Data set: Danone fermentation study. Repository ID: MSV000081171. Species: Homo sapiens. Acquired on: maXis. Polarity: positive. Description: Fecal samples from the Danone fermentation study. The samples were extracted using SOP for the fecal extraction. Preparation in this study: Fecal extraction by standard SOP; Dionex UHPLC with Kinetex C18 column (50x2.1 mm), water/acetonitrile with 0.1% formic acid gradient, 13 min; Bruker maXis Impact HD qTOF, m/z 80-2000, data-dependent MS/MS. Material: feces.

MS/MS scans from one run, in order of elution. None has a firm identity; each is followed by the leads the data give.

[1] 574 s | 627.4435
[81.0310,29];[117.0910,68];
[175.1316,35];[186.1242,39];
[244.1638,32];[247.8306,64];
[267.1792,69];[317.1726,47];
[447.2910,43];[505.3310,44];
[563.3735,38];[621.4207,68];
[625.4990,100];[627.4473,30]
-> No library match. No formula scored well. Fragments with one fitting formula: 117.0910 C6H13O2+.

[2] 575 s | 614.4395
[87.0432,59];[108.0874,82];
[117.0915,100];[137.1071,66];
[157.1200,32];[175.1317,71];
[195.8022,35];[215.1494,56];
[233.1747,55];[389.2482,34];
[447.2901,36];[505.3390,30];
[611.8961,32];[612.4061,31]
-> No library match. No formula scored well. Fragments with one fitting formula: 137.1071 C8H13N2+.

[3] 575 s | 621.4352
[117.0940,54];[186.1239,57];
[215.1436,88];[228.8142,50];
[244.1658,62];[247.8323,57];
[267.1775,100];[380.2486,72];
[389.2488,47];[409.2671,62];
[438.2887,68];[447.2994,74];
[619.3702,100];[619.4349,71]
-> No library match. No formula scored well.

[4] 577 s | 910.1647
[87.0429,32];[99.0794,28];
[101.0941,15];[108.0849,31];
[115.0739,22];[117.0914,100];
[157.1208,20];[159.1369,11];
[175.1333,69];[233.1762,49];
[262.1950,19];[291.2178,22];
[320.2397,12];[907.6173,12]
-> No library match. No formula scored well. Fragments with one fitting formula: 117.0914 C6H13O2+.

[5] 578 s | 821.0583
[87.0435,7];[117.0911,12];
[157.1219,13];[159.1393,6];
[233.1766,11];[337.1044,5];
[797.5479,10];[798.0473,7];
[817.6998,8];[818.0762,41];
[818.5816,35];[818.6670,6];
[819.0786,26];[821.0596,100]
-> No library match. No formula scored well. Fragments with one fitting formula: 157.1219 C9H17O2+, 117.0911 C6H13O2+, 87.0435 C4H7O2+.

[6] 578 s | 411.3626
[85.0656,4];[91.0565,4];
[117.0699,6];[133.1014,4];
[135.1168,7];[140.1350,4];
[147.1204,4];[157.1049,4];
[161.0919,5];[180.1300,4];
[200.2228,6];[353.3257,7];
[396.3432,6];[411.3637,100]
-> The ion is C29H47O+. This scan alone may not settle the call.

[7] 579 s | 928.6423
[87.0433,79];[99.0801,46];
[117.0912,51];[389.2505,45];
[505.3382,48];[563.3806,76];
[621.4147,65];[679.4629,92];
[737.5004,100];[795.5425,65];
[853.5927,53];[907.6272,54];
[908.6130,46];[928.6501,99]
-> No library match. No formula scored well. Fragments with one fitting formula: 117.0912 C6H13O2+, 99.0801 C6H11O+.

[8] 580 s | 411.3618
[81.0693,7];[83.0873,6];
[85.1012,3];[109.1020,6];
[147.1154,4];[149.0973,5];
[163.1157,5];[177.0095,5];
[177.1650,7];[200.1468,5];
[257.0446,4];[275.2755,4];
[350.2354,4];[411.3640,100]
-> The ion is C29H47O+. This scan alone may not settle the call.

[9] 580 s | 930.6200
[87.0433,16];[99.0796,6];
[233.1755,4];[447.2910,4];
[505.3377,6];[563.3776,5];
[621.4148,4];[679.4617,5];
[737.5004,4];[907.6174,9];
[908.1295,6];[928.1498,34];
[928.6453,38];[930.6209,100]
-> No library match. No formula scored well.

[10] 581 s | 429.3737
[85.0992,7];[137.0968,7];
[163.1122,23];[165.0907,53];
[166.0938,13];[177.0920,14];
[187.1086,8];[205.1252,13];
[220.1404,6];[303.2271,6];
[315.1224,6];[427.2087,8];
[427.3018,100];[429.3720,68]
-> The ion is C29H49O2+. This scan alone may not settle the call.

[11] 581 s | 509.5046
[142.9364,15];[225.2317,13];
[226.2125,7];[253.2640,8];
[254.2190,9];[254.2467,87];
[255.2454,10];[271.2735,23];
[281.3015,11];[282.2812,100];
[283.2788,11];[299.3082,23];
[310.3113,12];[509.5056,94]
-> Best ion formula, uncertain: C32H65N2O2+. This scan alone may not settle the call.

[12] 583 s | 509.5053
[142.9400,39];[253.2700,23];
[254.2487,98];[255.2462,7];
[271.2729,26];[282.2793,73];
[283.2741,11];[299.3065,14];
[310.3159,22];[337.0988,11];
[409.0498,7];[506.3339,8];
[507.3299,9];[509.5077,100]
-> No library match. No formula scored well.

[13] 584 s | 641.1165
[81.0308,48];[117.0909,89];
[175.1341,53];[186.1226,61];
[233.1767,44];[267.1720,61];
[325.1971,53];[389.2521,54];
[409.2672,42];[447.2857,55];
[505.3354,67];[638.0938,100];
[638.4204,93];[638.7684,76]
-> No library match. No formula scored well. Fragments with one fitting formula: 117.0909 C6H13O2+.

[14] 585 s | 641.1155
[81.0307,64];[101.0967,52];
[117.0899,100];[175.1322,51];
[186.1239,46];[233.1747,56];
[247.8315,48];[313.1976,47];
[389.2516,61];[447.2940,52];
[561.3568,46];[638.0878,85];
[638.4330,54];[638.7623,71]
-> Best ion formula, uncertain: C30H25O16+. This scan alone may not settle the call. Much of the strong signal is not assigned to this ion.

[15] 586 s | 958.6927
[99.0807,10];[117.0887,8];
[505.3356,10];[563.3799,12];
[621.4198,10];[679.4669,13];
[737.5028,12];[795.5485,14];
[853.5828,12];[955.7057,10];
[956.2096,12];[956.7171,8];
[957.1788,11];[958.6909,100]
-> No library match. No formula scored well. Fragments with one fitting formula: 99.0807 C6H11O+.
